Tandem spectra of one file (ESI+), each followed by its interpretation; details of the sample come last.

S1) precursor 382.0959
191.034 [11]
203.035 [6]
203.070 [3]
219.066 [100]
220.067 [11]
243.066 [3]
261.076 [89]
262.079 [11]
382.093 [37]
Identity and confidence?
Tentative composition C17H20NO7S+. Elutes at 127 s.
Annotated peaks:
  191.034 = C10H7O4+
  203.035 = C11H7O4+
  219.066 = C12H11O4+
  261.076 = C14H13O5+
  382.093 = C17H20NO7S+ (precursor)

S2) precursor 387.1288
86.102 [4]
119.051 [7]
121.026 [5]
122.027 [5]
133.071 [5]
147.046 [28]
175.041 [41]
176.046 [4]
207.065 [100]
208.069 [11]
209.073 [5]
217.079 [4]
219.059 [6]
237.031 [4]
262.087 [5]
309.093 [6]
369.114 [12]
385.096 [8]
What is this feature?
Ion C17H23O10+, likely [M+H]+ of C17H22O10; structure open. A better scan would help confirm this. Elutes at 126 s.
Annotated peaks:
  207.065 = C11H11O4+

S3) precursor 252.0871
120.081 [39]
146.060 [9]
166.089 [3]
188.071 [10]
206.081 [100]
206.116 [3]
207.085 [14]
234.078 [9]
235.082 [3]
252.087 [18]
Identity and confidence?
[M+H]+ of C12H13NO5, probably n-carboxyacetyl-d-phenylalanine, O=C(O)CC(=O)NC(Cc1ccccc1)C(=O)O. Elutes at 132 s.
Possible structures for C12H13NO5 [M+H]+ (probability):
  0.73 n-carboxyacetyl-d-phenylalanine, O=C(O)CC(=O)NC(Cc1ccccc1)C(=O)O
  0.27 not listed
Annotated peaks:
  120.081 = C8H10N+ phenylalanine immonium
  146.060 = C9H8NO+
  188.071 = C11H10NO2+
  206.081 = C11H12NO3+
  252.087 = C12H14NO5+ (precursor)

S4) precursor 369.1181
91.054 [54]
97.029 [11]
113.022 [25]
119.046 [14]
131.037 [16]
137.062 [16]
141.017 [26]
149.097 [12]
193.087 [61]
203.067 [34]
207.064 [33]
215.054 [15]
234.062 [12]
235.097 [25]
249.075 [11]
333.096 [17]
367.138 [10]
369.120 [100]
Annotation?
Composition C17H21O9+; not identified further. A better scan would help confirm this. Elutes at 136 s.

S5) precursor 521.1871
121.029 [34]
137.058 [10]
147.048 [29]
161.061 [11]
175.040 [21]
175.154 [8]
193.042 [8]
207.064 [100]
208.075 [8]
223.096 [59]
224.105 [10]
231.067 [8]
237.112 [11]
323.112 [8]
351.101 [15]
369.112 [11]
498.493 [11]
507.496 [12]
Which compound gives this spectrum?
Composition C22H33O14+; not identified further. A better scan would help confirm this. Elutes at 125 s.

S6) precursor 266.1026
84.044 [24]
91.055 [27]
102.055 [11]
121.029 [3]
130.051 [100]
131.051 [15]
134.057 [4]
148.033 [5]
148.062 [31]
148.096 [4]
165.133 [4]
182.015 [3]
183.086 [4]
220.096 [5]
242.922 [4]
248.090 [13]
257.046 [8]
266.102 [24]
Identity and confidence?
Ion C13H16NO5+, likely [M+H]+ of C13H15NO5; structure open. A better scan would help confirm this. Elutes at 126 s.
Possible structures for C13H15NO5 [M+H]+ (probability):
  0.28 N-Phenylacetylglutamic acid, O=C(O)CCC(NC(=O)Cc1ccccc1)C(=O)O
  0.72 not listed
Annotated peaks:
  84.044 = C4H6NO+
  91.055 = C7H7+
  102.055 = C4H8NO2+
  130.051 = C5H8NO3+
  220.096 = C12H14NO3+
  266.102 = C13H16NO5+ (precursor)

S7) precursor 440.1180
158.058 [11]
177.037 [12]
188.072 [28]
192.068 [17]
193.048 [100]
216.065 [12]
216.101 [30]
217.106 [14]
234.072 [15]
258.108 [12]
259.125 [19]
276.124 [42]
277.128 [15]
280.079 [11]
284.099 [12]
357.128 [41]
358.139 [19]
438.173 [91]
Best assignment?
Tentative composition C19H22NO11+. A better scan would help confirm this. Elutes at 126 s.

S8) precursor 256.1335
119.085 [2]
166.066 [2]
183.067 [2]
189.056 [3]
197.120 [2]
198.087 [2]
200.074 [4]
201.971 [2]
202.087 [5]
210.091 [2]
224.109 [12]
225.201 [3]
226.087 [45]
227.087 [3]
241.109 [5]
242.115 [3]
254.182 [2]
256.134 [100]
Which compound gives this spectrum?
Tentative composition C16H18NO2+. A better scan would help confirm this. Elutes at 125 s.
Annotated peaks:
  119.085 = C9H11+
  166.066 = C12H8N+
  202.087 = C12H12NO2+
  210.091 = C14H12NO+
  226.087 = C14H12NO2+
  241.109 = C15H15NO2+•
  256.134 = C16H18NO2+ (precursor)

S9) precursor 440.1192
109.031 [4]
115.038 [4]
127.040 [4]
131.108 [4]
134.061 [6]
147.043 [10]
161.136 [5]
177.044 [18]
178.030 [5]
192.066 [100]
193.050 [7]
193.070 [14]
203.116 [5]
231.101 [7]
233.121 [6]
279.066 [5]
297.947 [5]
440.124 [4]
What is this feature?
Ion C19H22NO11+, likely [M+H]+ of C19H21NO11; structure open. Elutes at 125 s.
Annotated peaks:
  134.061 = C8H8NO+
  192.066 = C10H10NO3+
  193.050 = C10H9O4+
  279.066 = C17H11O4+
  440.124 = C19H22NO11+ (precursor)

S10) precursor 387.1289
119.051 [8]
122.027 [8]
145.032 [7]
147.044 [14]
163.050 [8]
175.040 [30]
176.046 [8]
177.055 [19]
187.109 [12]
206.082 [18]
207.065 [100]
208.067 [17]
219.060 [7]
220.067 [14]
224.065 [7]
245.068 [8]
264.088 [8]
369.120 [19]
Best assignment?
Ion C17H23O10+, likely [M+H]+ of C17H22O10; structure open. A better scan would help confirm this. Elutes at 127 s.
Annotated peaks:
  147.044 = C9H7O2+
  175.040 = C10H7O3+
  177.055 = C10H9O3+
  207.065 = C11H11O4+
  369.120 = C17H21O9+

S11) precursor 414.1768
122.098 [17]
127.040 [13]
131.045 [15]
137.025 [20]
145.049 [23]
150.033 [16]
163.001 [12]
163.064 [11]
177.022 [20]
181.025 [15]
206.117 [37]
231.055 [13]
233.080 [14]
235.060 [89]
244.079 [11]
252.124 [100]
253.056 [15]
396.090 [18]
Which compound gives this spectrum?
Tentative composition C19H28NO9+. A better scan would help confirm this. Elutes at 134 s.

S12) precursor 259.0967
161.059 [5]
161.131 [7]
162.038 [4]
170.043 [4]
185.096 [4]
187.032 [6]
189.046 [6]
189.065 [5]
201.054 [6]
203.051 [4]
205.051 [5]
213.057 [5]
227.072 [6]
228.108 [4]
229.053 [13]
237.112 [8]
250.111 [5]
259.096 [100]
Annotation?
Tentative composition C15H15O4+. Elutes at 129 s.

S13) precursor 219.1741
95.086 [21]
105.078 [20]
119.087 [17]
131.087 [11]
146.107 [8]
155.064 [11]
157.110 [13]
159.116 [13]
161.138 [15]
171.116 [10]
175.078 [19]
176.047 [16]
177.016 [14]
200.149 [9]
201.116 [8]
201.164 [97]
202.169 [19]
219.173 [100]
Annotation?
Precursor loses H2O to 201.164. Candidate ion formulas, none certain: C15H23O+ 0.22. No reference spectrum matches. Elutes at 128 s.

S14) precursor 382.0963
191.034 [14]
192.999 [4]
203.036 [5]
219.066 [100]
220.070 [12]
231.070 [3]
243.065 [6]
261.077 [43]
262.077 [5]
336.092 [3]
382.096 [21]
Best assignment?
Tentative composition C17H20NO7S+. Elutes at 126 s.
Annotated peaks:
  191.034 = C10H7O4+
  219.066 = C12H11O4+
  243.065 = C14H11O4+
  382.096 = C17H20NO7S+ (precursor)

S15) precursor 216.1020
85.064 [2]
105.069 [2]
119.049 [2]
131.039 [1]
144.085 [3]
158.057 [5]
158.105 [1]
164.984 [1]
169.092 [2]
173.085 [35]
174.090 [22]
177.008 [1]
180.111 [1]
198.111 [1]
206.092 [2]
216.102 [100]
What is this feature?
Tentative composition C13H14NO2+. A better scan would help confirm this. Elutes at 121 s.

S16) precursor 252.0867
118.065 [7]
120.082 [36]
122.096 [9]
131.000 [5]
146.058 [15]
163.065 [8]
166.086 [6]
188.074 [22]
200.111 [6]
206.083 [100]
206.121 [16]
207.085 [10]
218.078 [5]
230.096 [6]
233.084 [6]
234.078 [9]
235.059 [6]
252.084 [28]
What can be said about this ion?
Composition C12H14NO5+; not identified further. A better scan would help confirm this. Elutes at 133 s.

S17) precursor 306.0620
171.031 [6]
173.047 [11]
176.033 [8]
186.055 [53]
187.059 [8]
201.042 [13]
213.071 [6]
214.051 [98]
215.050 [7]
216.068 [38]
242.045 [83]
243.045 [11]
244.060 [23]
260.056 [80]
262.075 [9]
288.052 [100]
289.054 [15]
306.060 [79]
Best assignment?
Ion C14H12NO7+, likely [M+H]+ of C14H11NO7; structure open. Elutes at 130 s.
Possible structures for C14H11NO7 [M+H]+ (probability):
  0.08 2-[(8-methoxy-2-oxochromen-3-yl)amino]but-2-enedioic acid, COc1cccc2cc(NC(=CC(=O)O)C(=O)O)c(=O)oc12
  0.03 2-[(6-methoxy-2-oxochromen-3-yl)amino]but-2-enedioic acid, COc1ccc2oc(=O)c(NC(=CC(=O)O)C(=O)O)cc2c1
  0.89 not listed
Annotated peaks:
  173.047 = C10H7NO2+•
  186.055 = C11H8NO2+
  201.042 = C11H7NO3+•
  214.051 = C12H8NO3+
  242.045 = C13H8NO4+
  244.060 = C13H10NO4+
  260.056 = C13H10NO5+
  306.060 = C14H12NO7+ (precursor)

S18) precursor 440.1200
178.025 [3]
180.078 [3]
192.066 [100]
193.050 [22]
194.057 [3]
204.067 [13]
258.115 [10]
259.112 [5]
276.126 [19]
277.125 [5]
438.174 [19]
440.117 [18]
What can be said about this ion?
Tentative composition C19H22NO11+. A better scan would help confirm this. Elutes at 136 s.
Annotated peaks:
  192.066 = C10H10NO3+
  193.050 = C10H9O4+
  440.117 = C19H22NO11+ (precursor)

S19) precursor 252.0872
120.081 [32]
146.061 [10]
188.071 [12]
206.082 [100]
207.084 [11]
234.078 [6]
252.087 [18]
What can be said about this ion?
[M+H]+ of C12H13NO5, probably n-carboxyacetyl-d-phenylalanine, O=C(O)CC(=O)NC(Cc1ccccc1)C(=O)O. Class: Carboxylic acids and derivatives. Elutes at 131 s.
Possible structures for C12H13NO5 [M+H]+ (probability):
  0.74 n-carboxyacetyl-d-phenylalanine, O=C(O)CC(=O)NC(Cc1ccccc1)C(=O)O
  0.26 not listed
Annotated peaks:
  120.081 = C8H10N+ phenylalanine immonium
  146.061 = C9H8NO+
  188.071 = C11H10NO2+
  206.082 = C11H12NO3+
  252.087 = C12H14NO5+ (precursor)

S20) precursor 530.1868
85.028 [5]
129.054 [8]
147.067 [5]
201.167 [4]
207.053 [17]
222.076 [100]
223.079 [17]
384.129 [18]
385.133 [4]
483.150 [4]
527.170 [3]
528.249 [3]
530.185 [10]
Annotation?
Ion C23H32NO13+, likely [M+H]+ of C23H31NO13; structure open. Elutes at 122 s.
Annotated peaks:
  85.028 = C4H5O2+
  129.054 = C6H9O3+
  207.053 = C10H9NO4+•
  222.076 = C11H12NO4+
  384.129 = C17H22NO9+
  530.185 = C23H32NO13+ (precursor)

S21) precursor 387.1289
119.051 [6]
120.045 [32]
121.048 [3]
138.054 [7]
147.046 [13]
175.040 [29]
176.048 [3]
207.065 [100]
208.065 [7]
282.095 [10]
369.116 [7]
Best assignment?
Ion C17H23O10+, likely [M+H]+ of C17H22O10; structure open. A better scan would help confirm this. Elutes at 131 s.
Annotated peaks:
  175.040 = C10H7O3+
  207.065 = C11H11O4+

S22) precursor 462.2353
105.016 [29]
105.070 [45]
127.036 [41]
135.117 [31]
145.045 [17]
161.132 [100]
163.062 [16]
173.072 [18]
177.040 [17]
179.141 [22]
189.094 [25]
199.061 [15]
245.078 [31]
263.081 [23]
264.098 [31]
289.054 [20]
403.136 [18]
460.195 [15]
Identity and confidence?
Tentative composition C21H36NO10+. A better scan would help confirm this. Elutes at 129 s.

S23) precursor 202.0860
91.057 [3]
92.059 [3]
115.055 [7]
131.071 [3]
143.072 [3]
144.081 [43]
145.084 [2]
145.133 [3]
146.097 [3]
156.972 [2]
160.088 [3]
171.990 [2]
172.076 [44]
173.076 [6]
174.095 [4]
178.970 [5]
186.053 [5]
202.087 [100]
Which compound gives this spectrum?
Tentative composition C12H12NO2+. A better scan would help confirm this. Elutes at 125 s.
Annotated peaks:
  115.055 = C9H7+
  144.081 = C10H10N+
  146.097 = C10H12N+
  172.076 = C11H10NO+
  202.087 = C12H12NO2+ (precursor)

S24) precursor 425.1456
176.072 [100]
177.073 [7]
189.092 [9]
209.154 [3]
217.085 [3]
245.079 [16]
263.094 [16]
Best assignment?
Tentative composition C20H25O10+. A better scan would help confirm this. Some main peaks are unassigned, so the spectrum may be mixed. Elutes at 136 s.

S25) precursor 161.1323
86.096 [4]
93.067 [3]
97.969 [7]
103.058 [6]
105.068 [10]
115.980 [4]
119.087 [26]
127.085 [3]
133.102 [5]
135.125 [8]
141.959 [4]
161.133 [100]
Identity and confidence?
Precursor loses C2H4 to 133.102, C3H6 to 119.087. By mass alone: 133.102 C10H13+. No formula scored well. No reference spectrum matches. Elutes at 123 s.

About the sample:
Organism: Citrus sinensis
Mass spectrometer: maXis 4G
Preparation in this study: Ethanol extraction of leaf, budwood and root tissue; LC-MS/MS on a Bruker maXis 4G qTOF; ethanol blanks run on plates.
Health: Sick
Extract: ethanol
Genotype: rootstock Swingle
Setting: orchard grove
Strain: Valencia scion
Material: Roots
Disease rating: 4
Project: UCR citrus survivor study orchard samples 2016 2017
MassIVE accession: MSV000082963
